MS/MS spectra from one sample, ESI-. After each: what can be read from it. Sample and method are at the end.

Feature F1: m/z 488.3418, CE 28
57.035|1 C3H5O-; 59.014|1 C2H3O2-; 79.957|1; 80.965|1 HO3S-; 87.009|1 C3H3O3-; 97.066|1 C6H9O-; 99.045|1 C5H7O2-; 106.981|2 C2H3O3S-; 113.061|1 C6H9O2-; 122.083|1 C4H12NO3-; 122.093|1; 124.008|9 C2H6NO3S-; 143.072|1 C7H11O3-; 152.003|5 C3H6NO4S-; 224.166|1 C13H22NO2-; 300.949|1; 488.342|100 C26H50NO5S- precursor
ID: A weak lead: FA 24:1;O amide of taurine, C26H51NO5S, [M-H]-. tR 424 s.

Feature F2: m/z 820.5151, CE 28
57.035|4 C3H5O-; 59.014|6 C2H3O2-; 78.959|12 O3P-; 83.050|3 C5H7O-; 97.030|4 C5H5O2-; 101.025|4 C4H5O3-; 140.012|11 C2H7NO4P-; 152.996|10 C3H6O5P-; 196.038|9 C5H11NO5P-; 255.234|19 C16H31O2-; 281.249|76 C18H33O2-; 282.252|5; 283.265|4 C18H35O2-; 297.222|4 C21H29O-; 341.212|6 C22H29O3-; 359.223|13; 478.294|6 C23H45NO7P-; 820.513|100 C45H75NO10P- precursor
ID: Probably PE 40:7;O2, C45H76NO10P, as [M-H]-. tR 424 s.

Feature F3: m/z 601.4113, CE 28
57.035|7 C3H5O-; 59.014|10 C2H3O2-; 71.013|21 C3H3O2-; 72.993|3 C2HO3-; 75.008|49 C2H3O3-; 85.029|30 C4H5O2-; 87.009|8 C3H3O3-; 89.024|2; 95.014|3 C5H3O2-; 99.009|2; 113.025|20 C5H5O3-; 146.083|4; 217.120|2; 255.234|5 C16H31O2-; 277.123|7 C19H17O2-; 281.249|6 C18H33O2-; 319.265|8 C21H35O2-; 601.411|100 C36H57O7- precursor
ID: Tentative composition C36H57O7-. tR 425 s.

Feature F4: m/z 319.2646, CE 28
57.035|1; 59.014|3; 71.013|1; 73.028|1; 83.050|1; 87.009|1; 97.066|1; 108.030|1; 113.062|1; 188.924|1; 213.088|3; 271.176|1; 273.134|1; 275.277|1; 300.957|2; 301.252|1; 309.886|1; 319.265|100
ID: Tentative composition C21H35O2-. tR 425 s.

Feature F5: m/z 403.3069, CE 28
57.035|50 C3H5O-; 59.014|56 C2H3O2-; 71.013|14 C3H3O2-; 73.029|17 C3H5O2-; 87.009|82 C3H3O3-; 95.050|24 C6H7O-; 97.066|36 C6H9O-; 99.045|29 C5H7O2-; 101.025|78 C4H5O3-; 109.856|12; 113.061|28 C6H9O2-; 143.071|22 C7H11O3-; 155.071|12; 159.066|16 C7H11O4-; 300.979|26; 339.254|45 C20H35O4- (loss of C2H8O2); 357.195|21; 357.280|100
ID: Tentative composition C22H43O6-. tR 426 s.

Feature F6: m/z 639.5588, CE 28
281.249|100 C18H33O2-; 282.253|7; 357.281|6
ID: Tentative composition C39H75O6-. tR 426 s.

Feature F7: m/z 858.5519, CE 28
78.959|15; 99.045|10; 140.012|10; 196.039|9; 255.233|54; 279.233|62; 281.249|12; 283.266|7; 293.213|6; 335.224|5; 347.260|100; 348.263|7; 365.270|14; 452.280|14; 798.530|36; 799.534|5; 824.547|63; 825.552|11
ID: Neutral losses: C2H4O2 to 798.530. Fragments with one fitting formula: 99.045 C5H7O2-. tR 427 s.

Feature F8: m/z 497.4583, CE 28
57.035|1 C3H5O-; 59.014|6 C2H3O2-; 71.013|1 C3H3O2-; 73.029|2 C3H5O2-; 85.029|1 C4H5O2-; 87.009|1 C3H3O3-; 213.077|1; 253.217|1 C16H29O2-; 255.234|1 C16H31O2-; 283.264|2 C18H35O2-; 381.339|2 C24H45O3-; 423.378|1; 437.397|1; 461.399|2; 463.417|3 C30H55O3- (loss of CH6O); 479.408|8; 480.411|1; 497.461|100 C31H61O4- precursor
ID: Likely formula C31H62O4 ([M-H]-, ion C31H61O4-). tR 427 s.

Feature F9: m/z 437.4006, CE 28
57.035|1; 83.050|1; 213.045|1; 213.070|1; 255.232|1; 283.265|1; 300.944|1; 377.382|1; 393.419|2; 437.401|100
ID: The ion is C28H53O3-. tR 427 s.

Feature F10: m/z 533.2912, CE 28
96.960|33 HO4S-; 337.312|3; 465.305|100 C27H45O4S- (loss of CHNaO2); 466.308|9; 533.293|30 C28H46NaO6S- precursor
ID: Tentatively cholesterol sulfate, CC(C)CCCC(C)C1CCC2C3CC=C4CC(OS(=O)(=O)O)CCC4(C)C3CCC12C or a related isomer (C27H46O4S, [M-H+HCOONa]-). This ion alone may not settle the call. tR 428 s.

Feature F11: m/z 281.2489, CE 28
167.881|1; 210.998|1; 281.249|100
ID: The ion is C18H33O2-. This ion alone may not settle the call. tR 428 s.

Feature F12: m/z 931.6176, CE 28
96.960|16 HO4S-; 465.305|100 C27H45O4S-; 466.308|10
ID: Tentative composition C54H91O8S2-. tR 428 s.

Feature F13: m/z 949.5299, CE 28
78.959|22 O3P-; 96.960|18; 96.970|5 H2O4P-; 152.996|14 C3H6O5P-; 163.113|5 C11H15O-; 221.118|6 C13H17O3-; 223.000|6; 241.012|38 C6H10O8P-; 283.264|45 C18H35O2-; 297.040|9 C9H14O9P-; 419.258|6; 465.305|100; 466.307|21; 467.305|10; 789.421|16 C39H66O14P-; 803.435|29 C40H68O14P-; 804.438|6; 949.530|46 C47H82O17P- precursor
ID: Tentative composition C47H82O17P-. tR 429 s.

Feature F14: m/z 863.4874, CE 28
78.958|3 O3P-; 83.050|4 C5H7O-; 95.943|3; 96.961|9; 133.102|4 C10H13-; 152.996|9 C3H6O5P-; 227.181|4 C17H23-; 229.196|4 C17H25-; 255.235|3; 281.228|19 C21H29-; 283.239|16; 325.218|20 C22H29O2-; 326.223|3; 327.234|39 C22H31O2-; 465.305|46; 466.306|7; 467.306|2 C23H49O5P2-; 863.488|100 C43H77O13P2- precursor
ID: Tentative composition C43H77O13P2-. This ion alone may not settle the call. tR 429 s.

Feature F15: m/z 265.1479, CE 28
96.960|23 HO4S-; 265.148|100 C12H25O4S- precursor
ID: Likely formula C12H26O4S ([M-H]-, ion C12H25O4S-). Class: Organic sulfuric acids and derivatives. tR 430 s.
Candidates for C12H26O4S [M-H]-, with the chance of each: Dodecyl sulfate, CCCCCCCCCCCCOS(=O)(=O)O, p=0.30; dodecan-5-yl hydrogen sulfate, CCCCCCCC(CCCC)OS(=O)(=O)O, p=0.03; something else, p=0.67

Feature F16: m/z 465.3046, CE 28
96.960|44 HO4S-; 465.305|100 C27H45O4S- precursor
ID: Tentatively cholesterol sulfate, CC(C)CCCC(C)C1CCC2C3CC=C4CC(OS(=O)(=O)O)CCC4(C)C3CCC12C or a related isomer (C27H46O4S, [M-H]-). This scan alone may not settle the call. tR 430 s.
Candidates for C27H46O4S [M-H]-, with the chance of each: cholesterol sulfate, CC(C)CCCC(C)C1CCC2C3CC=C4CC(OS(=O)(=O)O)CCC4(C)C3CCC12C, p=0.37; CC(C)CCCC(C)C1CC2C3CC=C4CC(OS(=O)(=O)O)CCC4(C)C3CCC2(C)C1, p=0.08; CC(CCC(C)(C)C)C1CCC2C3CC=C4CC(OS(=O)(=O)O)CCC4(C)C3CCC12C, p=0.08; CC(C)CCCC(C)C1CCC2C3CC=C4CCCC(OS(=O)(=O)O)C4(C)C3CCC12C, p=0.04; 5a-cholest-7-en-3b-ol sulfate, CC(C)CCCC(C)C1CCC2C3=CCC4CC(OS(=O)(=O)O)CCC4(C)C3CCC21C, p=0.03; something else, p=0.40

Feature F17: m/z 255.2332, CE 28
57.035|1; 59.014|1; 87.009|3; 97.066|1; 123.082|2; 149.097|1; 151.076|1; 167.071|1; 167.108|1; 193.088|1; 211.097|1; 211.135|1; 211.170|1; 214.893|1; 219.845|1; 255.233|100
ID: Likely formula C16H32O2 ([M-H]-, ion C16H31O2-). tR 432 s.

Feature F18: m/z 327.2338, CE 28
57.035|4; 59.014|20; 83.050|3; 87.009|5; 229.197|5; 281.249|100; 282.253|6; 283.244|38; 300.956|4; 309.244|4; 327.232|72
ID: The ion is C22H31O2-. Possibly formed in the source. The spectrum may be mixed. tR 432 s.

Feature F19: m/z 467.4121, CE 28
51.935|2; 51.938|1; 96.960|8; 98.956|8; 98.964|1; 116.851|1; 300.959|2; 405.411|20 C28H53O- (loss of CH2O3); 406.414|2; 449.401|24 C29H53O3- (loss of H2O); 449.473|1; 450.403|2; 467.409|100 C29H55O4- precursor
ID: Likely formula C29H56O4 ([M-H]-, ion C29H55O4-). tR 433 s.
Candidates for C29H56O4 [M-H]-, with the chance of each: nonacosanedioic acid, O=C(O)CCCCCCCCCCCCCCCCCCCCCCCCCCCC(=O)O, p=0.18; 4-(5,9-diethyltridecan-7-yl)dodecanedioic acid, CCCCC(CC)CC(CC(CC)CCCC)C(CCCCCCCC(=O)O)CCC(=O)O, p=0.06; 2,2-bis(8-methylnonyl)nonanedioic acid, CC(C)CCCCCCCC(CCCCCCCC(C)C)(CCCCCCC(=O)O)C(=O)O, p=0.05; something else, p=0.71

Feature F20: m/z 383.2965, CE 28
57.035|1 C3H5O-; 59.014|4 C2H3O2-; 73.029|1 C3H5O2-; 83.050|1 C5H7O-; 87.009|1; 183.107|1; 300.957|2; 305.253|1; 313.219|1; 321.318|1; 339.305|4 C25H39- (loss of CO2); 355.323|1; 365.276|1; 383.296|100 C26H39O2- precursor
ID: A weak lead: FA 26:6, C26H40O2, [M-H]-. This scan alone may not settle the call. tR 433 s.

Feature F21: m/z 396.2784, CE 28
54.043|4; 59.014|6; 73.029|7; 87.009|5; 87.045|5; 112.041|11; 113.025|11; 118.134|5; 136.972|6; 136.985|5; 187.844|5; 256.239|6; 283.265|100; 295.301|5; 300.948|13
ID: Fragments with one fitting formula: 113.025 C5H5O3-, 112.041 C5H6NO2-, 87.009 C3H3O3-, 59.014 C2H3O2-. tR 433 s.

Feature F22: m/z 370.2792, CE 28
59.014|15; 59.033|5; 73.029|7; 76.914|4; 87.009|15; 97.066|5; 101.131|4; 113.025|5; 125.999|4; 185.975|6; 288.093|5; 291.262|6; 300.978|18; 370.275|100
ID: Fragments with one fitting formula: 113.025 C5H5O3-, 97.066 C6H9O-, 87.009 C3H3O3-, 59.014 C2H3O2-. Possible markers: 113.025 (hexuronic acid or hexose fragment). tR 434 s.

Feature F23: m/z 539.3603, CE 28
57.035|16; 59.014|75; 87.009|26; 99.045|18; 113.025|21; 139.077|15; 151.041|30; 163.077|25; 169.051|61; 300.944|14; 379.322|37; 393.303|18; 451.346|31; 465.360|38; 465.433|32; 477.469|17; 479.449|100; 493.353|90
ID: Neutral losses: C2H2O3 to 465.360, C6H10O4 to 393.303. Fragments with one fitting formula: 139.077 C8H11O2-, 113.025 C5H5O3-, 99.045 C5H7O2-, 87.009 C3H3O3-, 59.014 C2H3O2-, 57.035 C3H5O-. Possible markers: 113.025 (hexuronic acid or hexose fragment). tR 436 s.

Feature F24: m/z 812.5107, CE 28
57.035|4 C3H5O-; 59.014|7 C2H3O2-; 61.988|32; 78.959|13 O3P-; 81.034|4 C5H5O-; 129.056|5 C6H9O3-; 140.012|12 C2H7NO4P-; 187.113|25 C13H15O-; 196.038|11 C5H11NO5P-; 255.234|17 C16H31O2-; 269.191|26 C19H25O-; 281.248|10 C18H33O2-; 283.265|94 C18H35O2-; 287.201|5 C19H27O2-; 300.957|8; 349.201|4; 480.309|6 C23H47NO7P-; 812.508|100 C43H75NO11P- precursor
ID: Tentative composition C43H75NO11P-. tR 436 s.

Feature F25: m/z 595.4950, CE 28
57.035|59 C3H5O-; 59.014|47 C2H3O2-; 61.988|32; 73.029|37 C3H5O2-; 87.009|20 C3H3O3-; 99.045|100 C5H7O2-; 113.061|17 C6H9O2-; 157.051|22 C7H9O4-; 251.129|19 C14H19O4-; 300.969|18; 423.386|22 C27H51O3-; 437.400|63 C28H53O3-; 465.431|33 C30H57O3-; 521.456|22 C33H61O4- (loss of C3H6O2); 535.471|24; 537.459|21; 559.505|17; 577.522|41
ID: Tentative composition C36H67O6-. tR 437 s.

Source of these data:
Organism: Mus musculus
Acquired on: Thermo Q Exactive HF hybrid Orbitrap
Preparation in this study: Liver homogenised in PBS, SPLASH internal standards, Bligh-Dyer extraction, resuspended in methanol:chloroform 9:1; Vanquish UHPLC with Q Exactive HF, data-dependent acquisition, positive and negative ESI.
This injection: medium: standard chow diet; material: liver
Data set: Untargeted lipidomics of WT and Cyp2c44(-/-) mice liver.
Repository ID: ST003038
